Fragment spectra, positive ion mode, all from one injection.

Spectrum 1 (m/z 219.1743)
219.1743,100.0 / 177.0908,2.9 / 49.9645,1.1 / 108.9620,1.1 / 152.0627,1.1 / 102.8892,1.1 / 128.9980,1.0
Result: Best ion formula, uncertain: C15H23O+. This scan alone may not settle the call. Retention time: 26.7 min. CE 21.

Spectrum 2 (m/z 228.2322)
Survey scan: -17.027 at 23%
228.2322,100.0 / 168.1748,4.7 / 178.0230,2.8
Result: Best ion formula, uncertain: C14H30NO+. This scan alone may not settle the call. Retention time: 26.6 min. CE 21.
Peaks: 168.1748 = C11H22N+; 228.2322 = precursor

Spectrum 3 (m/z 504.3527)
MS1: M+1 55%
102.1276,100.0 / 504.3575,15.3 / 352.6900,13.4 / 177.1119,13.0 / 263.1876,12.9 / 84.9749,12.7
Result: Ranked ion formulas (unconfirmed): C26H50NO8+ (score 0.51, explains 70%). Assuming C26H50NO8+: main product ions: 177.1119 C8H17O4+, 102.1276 C6H16N+. Retention time: 26.6 min. CE 21.

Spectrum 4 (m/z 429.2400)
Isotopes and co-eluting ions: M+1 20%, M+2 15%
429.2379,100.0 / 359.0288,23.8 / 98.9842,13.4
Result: Likely siloxane background ion. This scan alone may not settle the call. Retention time: 26.6 min. CE 21.

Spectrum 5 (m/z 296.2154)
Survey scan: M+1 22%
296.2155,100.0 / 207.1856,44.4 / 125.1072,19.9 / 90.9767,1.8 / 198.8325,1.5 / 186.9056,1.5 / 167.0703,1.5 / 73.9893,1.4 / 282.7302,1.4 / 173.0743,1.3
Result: Ranked ion formulas (unconfirmed): C16H30N3S+ (score 0.50, explains 51%). Assuming C16H30N3S+: main product ions: 207.1856 C13H23N2+, 125.1072 C7H13N2+. Retention time: 26.6 min. CE 21.

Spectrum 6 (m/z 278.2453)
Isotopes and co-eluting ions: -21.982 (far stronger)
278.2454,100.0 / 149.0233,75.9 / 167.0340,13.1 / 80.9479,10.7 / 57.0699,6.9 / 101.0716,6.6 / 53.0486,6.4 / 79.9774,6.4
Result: Best ion formula, uncertain: C16H33NNaO+. Another ion of the same compound would help confirm this. Retention time: 26.6 min. CE 21.

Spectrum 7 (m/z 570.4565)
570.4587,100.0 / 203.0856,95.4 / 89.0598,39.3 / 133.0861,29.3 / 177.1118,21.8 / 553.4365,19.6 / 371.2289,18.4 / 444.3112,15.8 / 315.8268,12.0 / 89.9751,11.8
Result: The ion is C29H64NO9+. This scan alone may not settle the call. Retention time: 26.5 min. CE 21.

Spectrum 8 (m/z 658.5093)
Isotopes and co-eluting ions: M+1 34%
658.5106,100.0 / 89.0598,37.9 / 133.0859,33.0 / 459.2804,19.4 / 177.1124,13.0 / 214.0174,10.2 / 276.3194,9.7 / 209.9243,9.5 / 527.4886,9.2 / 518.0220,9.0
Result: Best ion formula, uncertain: C33H72NO11+. Retention time: 26.6 min. CE 21.
Possible structures for C33H68O11 [M+NH4]+ (probability): C13-Alcohol-10-ethoxylate, CCCCCCCCCCCCCOCCOCCOCCOCCOCCOCCOCCOCCOCCOCCO (18%); CCCCCCCCCCCC(C)OCCOCCOCCOCCOCCOCCOCCOCCOCCOCCO (6%); none of these (76%)
Peaks: 89.0598 = C4H9O2+; 133.0859 = C6H13O3+; 177.1124 = C8H17O4+; 459.2804 = C20H43O11+; 658.5106 = precursor

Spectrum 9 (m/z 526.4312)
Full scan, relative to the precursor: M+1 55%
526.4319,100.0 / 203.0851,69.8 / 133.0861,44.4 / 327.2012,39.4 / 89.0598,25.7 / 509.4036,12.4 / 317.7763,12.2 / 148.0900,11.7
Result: C27H60NO8+; most likely C27H56O8 as [M+NH4]+. No structure assigned. This scan alone may not settle the call. Retention time: 26.5 min. CE 21.
Possible structures for C27H56O8 [M+NH4]+ (probability): CCCCCCCCCCCC(C)OCCOCCOCCOCCOCCOCCOCCO (in silico) (9%); CCCCCCCCCCCCCOCCOCCOCCOCCOCCOCCOCCO (9%); CCCCC(CCCC)(CCCC)OCCOCCOCCOCCOCCOCCOCCO (3%); none of these (79%)
Peaks: 327.2012 = C14H31O8+; 509.4036 = C27H57O8+; 526.4319 = precursor

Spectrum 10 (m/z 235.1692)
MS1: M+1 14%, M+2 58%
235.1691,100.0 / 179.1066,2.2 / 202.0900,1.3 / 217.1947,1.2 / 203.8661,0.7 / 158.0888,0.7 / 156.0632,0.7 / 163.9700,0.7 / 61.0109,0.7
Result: C15H23O2+; most likely C15H22O2 as [M+H]+. No structure assigned. Retention time: 26.6 min. CE 21.

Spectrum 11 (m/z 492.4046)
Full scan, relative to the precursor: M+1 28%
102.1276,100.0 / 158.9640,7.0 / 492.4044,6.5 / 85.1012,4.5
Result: [M+H]+ of C30H53NO4; a weak lead is CCCCCCNC(=O)CCC(C)C1CCC2C3C(O)CC4CC(O)CCC4(C)C3CC(O)C12C or something close to it. Retention time: 26.5 min. CE 21.
Possible structures for C30H53NO4 [M+H]+ (probability): CCCCCCNC(=O)CCC(C)C1CCC2C3C(O)CC4CC(O)CCC4(C)C3CC(O)C12C (24%); CCCCCCNC(=O)CCC(C)C1CCC2C3C(O)C(O)C4CC(O)CCC4(C)C3CCC12C (in silico) (4%); none of these (72%)
Peaks: 85.1012 = C6H13+; 102.1276 = C6H16N+; 492.4044 = precursor

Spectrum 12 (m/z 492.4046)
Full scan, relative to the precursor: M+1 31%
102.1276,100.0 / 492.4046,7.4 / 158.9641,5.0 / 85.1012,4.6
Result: [M+H]+ of C30H53NO4; best candidate, uncertain: CCCCCCNC(=O)CCC(C)C1CCC2C3C(O)CC4CC(O)CCC4(C)C3CC(O)C12C. Retention time: 26.7 min. CE 21.
Possible structures for C30H53NO4 [M+H]+ (probability): CCCCCCNC(=O)CCC(C)C1CCC2C3C(O)CC4CC(O)CCC4(C)C3CC(O)C12C (51%); CCCCCCNC(=O)CCC(C)C1CCC2C3C(O)C(O)C4CC(O)CCC4(C)C3CCC12C (in silico) (4%); none of these (45%)
Peaks: 85.1012 = C6H13+; 102.1276 = C6H16N+; 492.4046 = precursor

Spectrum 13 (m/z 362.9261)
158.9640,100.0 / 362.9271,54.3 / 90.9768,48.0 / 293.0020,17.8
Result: Reads as salt cluster ion (C5HO6F6Na4+). This scan alone may not settle the call. Retention time: 26.6 min. CE 21.

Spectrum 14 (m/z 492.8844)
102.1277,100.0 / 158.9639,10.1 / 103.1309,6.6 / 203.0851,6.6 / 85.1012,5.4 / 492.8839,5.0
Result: Unknown. The spectrum may be mixed. Retention time: 26.5 min. CE 21.

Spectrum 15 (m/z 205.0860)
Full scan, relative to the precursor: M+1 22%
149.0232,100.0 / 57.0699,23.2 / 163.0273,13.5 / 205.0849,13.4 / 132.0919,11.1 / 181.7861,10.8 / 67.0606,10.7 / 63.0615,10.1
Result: The ion is C12H13O3+. Retention time: 26.5 min. CE 21.
Possible structures for C12H14O4 [M+H-H2O]+ (probability): Diethyl phthalate, CCOC(=O)c1ccccc1C(=O)OCC (30%); Monobutyl phthalate, CCCCOC(=O)c1ccccc1C(=O)O (7%); none of these (63%)
Peaks: 57.0699 = C4H9+; 149.0232 = C8H5O3+; 205.0849 = precursor

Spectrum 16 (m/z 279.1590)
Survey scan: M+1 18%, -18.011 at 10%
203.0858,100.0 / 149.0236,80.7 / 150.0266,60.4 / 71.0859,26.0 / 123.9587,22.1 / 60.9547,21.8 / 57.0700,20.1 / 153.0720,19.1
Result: C16H23O4+; most likely C16H22O4 as [M+H]+. No structure assigned. Much of the strong signal is not assigned to this ion. Retention time: 26.5 min. CE 21.

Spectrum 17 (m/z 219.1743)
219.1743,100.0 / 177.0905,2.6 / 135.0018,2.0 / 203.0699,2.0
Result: Best ion formula, uncertain: C15H23O+. This scan alone may not settle the call. Retention time: 26.5 min. CE 21.

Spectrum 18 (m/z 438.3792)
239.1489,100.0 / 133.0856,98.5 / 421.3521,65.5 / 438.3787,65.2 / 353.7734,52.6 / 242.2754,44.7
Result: Best ion formula, uncertain: C23H52NO6+. Retention time: 26.6 min. CE 21.
Possible structures for C23H48O6 [M+NH4]+ (probability): 2-[2-[2-[2-(2-tridecoxyethoxy)ethoxy]ethoxy]ethoxy]ethanol, CCCCCCCCCCCCCOCCOCCOCCOCCOCCO (14%); none of these (86%)
Peaks: 239.1489 = C10H23O6+; 421.3521 = C23H49O6+; 438.3787 = precursor

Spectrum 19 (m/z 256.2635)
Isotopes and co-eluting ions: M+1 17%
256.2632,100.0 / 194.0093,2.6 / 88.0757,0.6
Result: Best ion formula, uncertain: C16H34NO+. This scan alone may not settle the call. Retention time: 26.6 min. CE 21.

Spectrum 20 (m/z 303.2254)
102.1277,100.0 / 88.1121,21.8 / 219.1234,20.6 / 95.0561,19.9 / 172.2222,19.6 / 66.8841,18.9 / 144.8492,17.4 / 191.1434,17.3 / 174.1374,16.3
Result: Unassigned. Retention time: 26.5 min. CE 21.

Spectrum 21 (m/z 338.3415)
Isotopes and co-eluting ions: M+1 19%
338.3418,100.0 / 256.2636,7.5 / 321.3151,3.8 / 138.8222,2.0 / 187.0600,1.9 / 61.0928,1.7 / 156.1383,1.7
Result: Best ion formula, uncertain: C22H44NO+. Retention time: 26.6 min. CE 21.
Possible structures for C22H43NO [M+H]+ (probability): N-cyclohexylhexadecanamide, CCCCCCCCCCCCCCCC(=O)NC1CCCCC1 (20%); none of these (80%)
Peaks: 156.1383 = C9H18NO+; 256.2636 = C16H34NO+; 321.3151 = C22H41O+; 338.3418 = precursor

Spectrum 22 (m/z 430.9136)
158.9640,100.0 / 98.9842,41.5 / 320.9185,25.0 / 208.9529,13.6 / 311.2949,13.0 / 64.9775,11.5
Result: Likely inorganic or metal-containing ion. The spectrum may be mixed. Retention time: 26.5 min. CE 21.

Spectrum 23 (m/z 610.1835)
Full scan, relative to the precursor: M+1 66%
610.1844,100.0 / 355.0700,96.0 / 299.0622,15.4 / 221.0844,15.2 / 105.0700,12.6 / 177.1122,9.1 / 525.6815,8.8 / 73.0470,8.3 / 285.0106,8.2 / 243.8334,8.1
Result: Likely siloxane background ion. This scan alone may not settle the call. Retention time: 26.6 min. CE 21.

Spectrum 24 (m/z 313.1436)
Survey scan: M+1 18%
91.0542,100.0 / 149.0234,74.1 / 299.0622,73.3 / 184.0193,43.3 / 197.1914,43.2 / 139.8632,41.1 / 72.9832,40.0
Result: [M+H]+ of C19H20O4; a weak lead is Benzyl butyl phthalate, CCCCOC(=O)c1ccccc1C(=O)OCc1ccccc1 or something close to it. Retention time: 26.6 min. CE 21.

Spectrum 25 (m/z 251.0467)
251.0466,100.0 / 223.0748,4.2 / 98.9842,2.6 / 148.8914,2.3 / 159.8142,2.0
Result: Likely inorganic or metal-containing ion. Retention time: 26.6 min. CE 21.

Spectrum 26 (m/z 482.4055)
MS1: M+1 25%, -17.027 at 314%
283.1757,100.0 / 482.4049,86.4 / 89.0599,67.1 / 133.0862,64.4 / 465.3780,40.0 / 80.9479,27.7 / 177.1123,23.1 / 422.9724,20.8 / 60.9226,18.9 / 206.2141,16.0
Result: C25H56NO7+; most likely C25H52O7 as [M+NH4]+. No structure assigned. Class: Organooxygen compounds. Retention time: 26.6 min. CE 21.
Possible structures for C25H52O7 [M+NH4]+ (probability): CCCCCCCCCCCCCOCCOCCOCCOCCOCCOCCO (22%); CCCCCCCCCCCC(C)OCCOCCOCCOCCOCCOCCO (in silico) (10%); none of these (68%)
Peaks: 283.1757 = C12H27O7+; 465.3780 = C25H53O7+; 482.4049 = precursor

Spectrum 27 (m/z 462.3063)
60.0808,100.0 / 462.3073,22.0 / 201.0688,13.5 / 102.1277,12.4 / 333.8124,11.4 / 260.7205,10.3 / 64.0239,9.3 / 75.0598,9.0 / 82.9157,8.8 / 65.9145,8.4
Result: Ranked ion formulas (unconfirmed): C23H44NO8+ (score 0.11, explains 38%). Retention time: 26.6 min. CE 21.

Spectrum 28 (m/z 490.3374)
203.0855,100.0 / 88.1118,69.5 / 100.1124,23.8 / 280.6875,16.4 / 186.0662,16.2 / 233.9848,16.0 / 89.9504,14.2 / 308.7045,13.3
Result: Ranked ion formulas (unconfirmed): C25H48NO8+ (score 0.54, explains 54%). Retention time: 26.6 min. CE 21.

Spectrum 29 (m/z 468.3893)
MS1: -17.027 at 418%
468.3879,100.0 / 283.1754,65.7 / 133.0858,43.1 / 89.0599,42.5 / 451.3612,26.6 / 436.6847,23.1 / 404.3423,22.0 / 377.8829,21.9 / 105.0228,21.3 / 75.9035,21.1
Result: C24H54NO7+; most likely C24H50O7 as [M+NH4]+. No structure assigned. Retention time: 26.6 min. CE 21.

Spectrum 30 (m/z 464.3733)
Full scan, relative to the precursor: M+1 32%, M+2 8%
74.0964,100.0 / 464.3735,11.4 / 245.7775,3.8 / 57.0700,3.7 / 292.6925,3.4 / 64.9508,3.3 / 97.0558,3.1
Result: Best ion formula, uncertain: C28H50NO4+. Retention time: 26.5 min. CE 21.
Peaks: 74.0964 = C4H12N+; 464.3735 = precursor

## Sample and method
Organism or sample type: Homo sapiens; human cytomegalovirus
Instrument: Thermo Orbitrap Exploris 240
Run details: time: 72 hours post infection; strain: primary human foreskin fibroblasts (HFF); treatment: HCMV infection with phosphonoacetic acid; method: positive mode, reversed phase C18; dose: 100 ug/mL; material: cultured primary fibroblast cells
Title: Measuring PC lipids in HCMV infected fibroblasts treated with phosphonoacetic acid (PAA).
